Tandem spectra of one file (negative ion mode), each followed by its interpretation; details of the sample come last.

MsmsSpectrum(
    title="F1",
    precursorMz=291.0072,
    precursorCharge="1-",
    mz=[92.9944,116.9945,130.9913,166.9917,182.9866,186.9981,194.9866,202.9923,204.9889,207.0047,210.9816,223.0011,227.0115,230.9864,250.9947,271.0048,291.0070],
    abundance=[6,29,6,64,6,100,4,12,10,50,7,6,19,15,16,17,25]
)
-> Ion formula probably C7H6F6NaO4-. Another ion of the same compound would help confirm this. Estimated probability 0.71. It comes off at 5.9 min. CE 40.
Peak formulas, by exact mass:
- 207.0047 C6H4F4NaO2- (loss of CH2F2O2)
- 223.0011 C5H4F5O4- (loss of C2H2FNa)
- 230.9864 C7HF6O2- (loss of H5NaO2)
- 291.0070 C7H6F6NaO4- (precursor)

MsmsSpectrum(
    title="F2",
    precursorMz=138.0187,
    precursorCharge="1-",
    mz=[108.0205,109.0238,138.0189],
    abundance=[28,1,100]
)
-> Likely formula C6H5NO3 ([M-H]-, ion C6H4NO3-). It comes off at 5.9 min. CE 40.

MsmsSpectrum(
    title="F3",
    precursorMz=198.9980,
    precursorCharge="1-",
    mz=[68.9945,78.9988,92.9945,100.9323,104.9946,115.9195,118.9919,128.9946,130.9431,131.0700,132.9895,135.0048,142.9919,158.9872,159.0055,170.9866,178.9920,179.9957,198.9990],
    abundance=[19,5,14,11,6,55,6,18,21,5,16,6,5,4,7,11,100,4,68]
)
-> Likely formula C7H2F6 ([M-H]-, ion C7HF6-). Estimated probability 0.82. The spectrum may be mixed. It comes off at 5.9 min. CE 40.
Peak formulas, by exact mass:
- 68.9945 CF3- (loss of C6HF3)
- 92.9945 C3F3- (loss of C4HF3)
- 104.9946 C4F3- (loss of C3HF3)
- 142.9919 C4F5- (loss of C3HF)
- 178.9920 C7F5- (loss of HF)
- 198.9990 C7HF6- (precursor)

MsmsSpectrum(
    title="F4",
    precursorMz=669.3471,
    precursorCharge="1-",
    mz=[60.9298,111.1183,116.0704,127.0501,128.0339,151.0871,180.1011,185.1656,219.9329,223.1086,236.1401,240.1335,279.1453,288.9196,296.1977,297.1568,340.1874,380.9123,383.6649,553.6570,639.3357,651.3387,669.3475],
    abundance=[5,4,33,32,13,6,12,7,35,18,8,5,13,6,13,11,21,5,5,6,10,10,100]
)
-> Neutral losses: CH2O to 639.3357. It comes off at 5.9 min. CE 40.

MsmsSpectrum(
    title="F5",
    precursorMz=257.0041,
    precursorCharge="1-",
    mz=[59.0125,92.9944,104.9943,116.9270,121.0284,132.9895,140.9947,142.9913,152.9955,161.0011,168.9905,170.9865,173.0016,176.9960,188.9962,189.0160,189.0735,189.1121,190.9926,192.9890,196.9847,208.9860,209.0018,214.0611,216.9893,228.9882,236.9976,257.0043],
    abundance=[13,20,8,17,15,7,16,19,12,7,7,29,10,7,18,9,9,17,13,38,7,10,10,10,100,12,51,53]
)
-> Neutral losses: HF to 236.9976. The spectrum may be mixed. It comes off at 5.9 min. CE 40.

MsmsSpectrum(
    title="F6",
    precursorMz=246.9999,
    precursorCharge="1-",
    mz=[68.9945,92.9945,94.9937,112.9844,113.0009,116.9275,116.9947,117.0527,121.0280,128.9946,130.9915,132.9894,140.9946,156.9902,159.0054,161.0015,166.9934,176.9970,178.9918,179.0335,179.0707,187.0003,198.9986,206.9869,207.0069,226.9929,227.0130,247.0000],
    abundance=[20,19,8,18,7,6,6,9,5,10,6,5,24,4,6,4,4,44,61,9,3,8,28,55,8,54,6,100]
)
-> Ion formula C8H2F7O-; adduct and structure open. It comes off at 5.9 min. CE 40.

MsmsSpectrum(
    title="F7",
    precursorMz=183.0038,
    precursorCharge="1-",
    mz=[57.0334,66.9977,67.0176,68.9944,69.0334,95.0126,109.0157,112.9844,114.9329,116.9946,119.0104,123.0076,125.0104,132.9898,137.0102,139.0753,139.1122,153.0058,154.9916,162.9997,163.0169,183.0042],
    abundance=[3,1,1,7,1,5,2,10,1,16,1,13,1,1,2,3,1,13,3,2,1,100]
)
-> Ion formula C6H3N2O5-; adduct and structure open. It comes off at 6.0 min. CE 40.

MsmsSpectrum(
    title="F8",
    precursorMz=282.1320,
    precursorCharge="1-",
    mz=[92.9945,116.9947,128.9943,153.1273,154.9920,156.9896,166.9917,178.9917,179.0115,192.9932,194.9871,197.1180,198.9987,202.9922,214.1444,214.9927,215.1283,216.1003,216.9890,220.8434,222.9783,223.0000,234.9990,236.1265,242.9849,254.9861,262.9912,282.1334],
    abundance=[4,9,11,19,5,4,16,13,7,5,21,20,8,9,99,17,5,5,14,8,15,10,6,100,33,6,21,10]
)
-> Ion formula probably C12H21NNaO5-. Another ion of the same compound would help confirm this. Estimated probability 0.61. It comes off at 6.0 min. CE 40.
Peak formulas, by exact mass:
- 92.9945 C3H2NaO2- (loss of C9H19NO3)
- 153.1273 C10H17O- (loss of C2H4NNaO4)
- 197.1180 C11H17O3- (loss of CH4NNaO2)
- 214.1444 C11H20NO3- (loss of CHNaO2)
- 215.1283 C11H19O4- (loss of CH2NNaO)
- 236.1265 C11H19NNaO3- (loss of CH2O2)
- 282.1334 C12H21NNaO5- (precursor)

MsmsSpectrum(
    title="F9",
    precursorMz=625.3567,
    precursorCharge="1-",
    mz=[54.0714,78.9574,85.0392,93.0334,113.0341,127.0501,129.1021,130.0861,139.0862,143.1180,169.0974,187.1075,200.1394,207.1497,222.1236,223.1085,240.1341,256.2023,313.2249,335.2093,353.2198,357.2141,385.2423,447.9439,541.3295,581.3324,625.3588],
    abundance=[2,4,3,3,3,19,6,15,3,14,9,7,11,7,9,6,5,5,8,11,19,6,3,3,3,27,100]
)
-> Candidate ion formulas, none certain: C27H54N4O10P- 0.12. It comes off at 6.0 min. CE 40.

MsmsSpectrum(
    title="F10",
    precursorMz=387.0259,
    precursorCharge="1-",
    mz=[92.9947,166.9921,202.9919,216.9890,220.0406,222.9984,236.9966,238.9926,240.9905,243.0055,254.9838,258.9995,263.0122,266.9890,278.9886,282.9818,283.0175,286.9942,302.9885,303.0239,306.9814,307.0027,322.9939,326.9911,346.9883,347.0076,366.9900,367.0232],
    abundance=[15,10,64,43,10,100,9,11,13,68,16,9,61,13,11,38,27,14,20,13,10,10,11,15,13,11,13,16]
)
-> Candidate ion formulas, none certain: C15H10F3N2O5S- 0.17. Neutral losses: C5H8O4 to 254.9838. It comes off at 6.1 min. CE 40.

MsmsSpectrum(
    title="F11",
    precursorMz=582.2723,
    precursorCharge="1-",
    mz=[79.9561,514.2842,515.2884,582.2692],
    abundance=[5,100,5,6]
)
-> Candidate ion formulas, none certain: C29H44NO9S- 0.09. It comes off at 6.1 min. CE 40.

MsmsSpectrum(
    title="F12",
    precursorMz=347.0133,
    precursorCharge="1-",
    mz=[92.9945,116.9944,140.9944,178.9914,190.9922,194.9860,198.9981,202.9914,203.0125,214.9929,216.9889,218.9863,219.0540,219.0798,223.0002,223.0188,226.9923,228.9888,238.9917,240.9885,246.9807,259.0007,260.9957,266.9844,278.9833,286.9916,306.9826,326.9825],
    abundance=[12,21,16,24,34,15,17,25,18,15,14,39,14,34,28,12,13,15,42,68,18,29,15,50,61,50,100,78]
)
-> Likely metal adduct ion. A better scan would help confirm this. Estimated probability 0.69. The spectrum may be mixed. It comes off at 6.2 min. CE 40.

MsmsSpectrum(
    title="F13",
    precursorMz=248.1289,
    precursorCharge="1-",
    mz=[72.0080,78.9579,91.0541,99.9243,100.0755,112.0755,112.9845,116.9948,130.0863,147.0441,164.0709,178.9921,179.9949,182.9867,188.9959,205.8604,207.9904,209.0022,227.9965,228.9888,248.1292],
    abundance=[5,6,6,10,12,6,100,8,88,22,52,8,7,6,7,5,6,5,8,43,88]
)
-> Ion formula C14H18NO3-; adduct and structure open. Class: Carboxylic acids and derivatives. Estimated probability 1.00. It comes off at 6.2 min. CE 40.
Peak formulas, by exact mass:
- 72.0080 C2H2NO2- (loss of C12H16O)
- 91.0541 C7H7- (loss of C7H11NO3)
- 100.0755 C5H10NO- (loss of C9H8O2)
- 112.0755 C6H10NO- (loss of C8H8O2)
- 130.0863 C6H12NO2- (loss of C8H6O)
- 147.0441 C9H7O2- (loss of C5H11NO)
- 164.0709 C9H10NO2- (loss of C5H8O)
- 248.1292 C14H18NO3- (precursor)

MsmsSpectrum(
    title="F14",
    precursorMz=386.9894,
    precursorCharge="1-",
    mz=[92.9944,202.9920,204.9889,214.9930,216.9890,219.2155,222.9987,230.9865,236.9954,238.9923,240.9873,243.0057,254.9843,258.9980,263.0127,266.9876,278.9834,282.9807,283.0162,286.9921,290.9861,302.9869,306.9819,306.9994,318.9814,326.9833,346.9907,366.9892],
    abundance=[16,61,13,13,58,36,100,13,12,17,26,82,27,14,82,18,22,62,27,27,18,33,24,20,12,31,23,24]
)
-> Candidate ion formulas, none certain: C14H12ClN2O5S2- 0.08. The spectrum may be mixed. It comes off at 6.2 min. CE 40.

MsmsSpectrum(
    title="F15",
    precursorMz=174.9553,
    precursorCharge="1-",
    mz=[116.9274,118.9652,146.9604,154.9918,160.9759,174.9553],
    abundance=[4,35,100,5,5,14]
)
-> Likely inorganic or metal-containing ion. A better scan would help confirm this. Estimated probability 0.78. It comes off at 6.2 min. CE 40.

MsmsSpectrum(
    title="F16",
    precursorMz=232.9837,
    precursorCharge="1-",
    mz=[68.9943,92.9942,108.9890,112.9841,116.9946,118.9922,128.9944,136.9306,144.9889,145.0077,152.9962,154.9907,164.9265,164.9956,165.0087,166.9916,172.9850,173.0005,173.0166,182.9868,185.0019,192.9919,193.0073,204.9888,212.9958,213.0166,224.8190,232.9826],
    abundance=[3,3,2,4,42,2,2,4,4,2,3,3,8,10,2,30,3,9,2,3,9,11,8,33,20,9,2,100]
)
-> Ion formula probably C7F7O-. Estimated probability 0.66. It comes off at 6.2 min. CE 40.
Peak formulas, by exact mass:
- 68.9943 CF3- (loss of C6F4O)
- 92.9942 C3F3- (loss of C4F4O)
- 108.9890 C3F3O- (loss of C4F4)
- 116.9946 C5F3- (loss of C2F4O)
- 154.9907 C5F5- (loss of C2F2O)
- 166.9916 C6F5- (loss of CF2O)
- 182.9868 C6F5O- (loss of CF2)
- 204.9888 C6F7- (loss of CO)
- 232.9826 C7F7O- (precursor)

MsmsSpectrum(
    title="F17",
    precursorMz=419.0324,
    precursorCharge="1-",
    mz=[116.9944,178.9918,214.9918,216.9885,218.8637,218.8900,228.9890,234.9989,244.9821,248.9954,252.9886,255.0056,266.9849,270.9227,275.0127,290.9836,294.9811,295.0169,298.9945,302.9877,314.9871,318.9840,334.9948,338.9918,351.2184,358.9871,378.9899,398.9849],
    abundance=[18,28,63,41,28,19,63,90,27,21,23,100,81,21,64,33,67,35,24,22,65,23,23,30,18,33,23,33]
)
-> Candidate ion formulas, none certain: C13H15N4O8S2- 0.24. The spectrum may be mixed. It comes off at 6.2 min. CE 40.

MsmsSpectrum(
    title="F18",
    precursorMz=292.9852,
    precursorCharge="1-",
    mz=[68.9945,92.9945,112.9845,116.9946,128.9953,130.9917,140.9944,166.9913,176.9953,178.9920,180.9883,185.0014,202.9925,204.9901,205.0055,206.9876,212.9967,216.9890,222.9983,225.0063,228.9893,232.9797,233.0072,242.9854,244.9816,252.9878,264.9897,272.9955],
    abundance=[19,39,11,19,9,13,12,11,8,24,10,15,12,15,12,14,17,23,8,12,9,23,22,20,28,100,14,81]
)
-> No annotation. The spectrum may be mixed. It comes off at 6.2 min. CE 40.

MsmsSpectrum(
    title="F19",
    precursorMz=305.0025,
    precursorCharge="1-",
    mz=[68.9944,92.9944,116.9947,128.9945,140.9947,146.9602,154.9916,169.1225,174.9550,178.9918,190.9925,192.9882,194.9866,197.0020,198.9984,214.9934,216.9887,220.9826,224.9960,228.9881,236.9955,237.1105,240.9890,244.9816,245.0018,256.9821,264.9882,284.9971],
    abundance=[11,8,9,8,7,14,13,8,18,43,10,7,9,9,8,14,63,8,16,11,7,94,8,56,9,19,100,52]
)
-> Likely metal adduct ion. Estimated probability 0.66. The spectrum may be mixed. It comes off at 6.3 min. CE 40.

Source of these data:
Source: Edwardsiella tarda
MS platform: Agilent 6470A
Material: Bacterial cells
Medium: M9 minimal medium
Time: 5 h
Treatment: exogenous L-arginine
Strain: ATCC 15947
Run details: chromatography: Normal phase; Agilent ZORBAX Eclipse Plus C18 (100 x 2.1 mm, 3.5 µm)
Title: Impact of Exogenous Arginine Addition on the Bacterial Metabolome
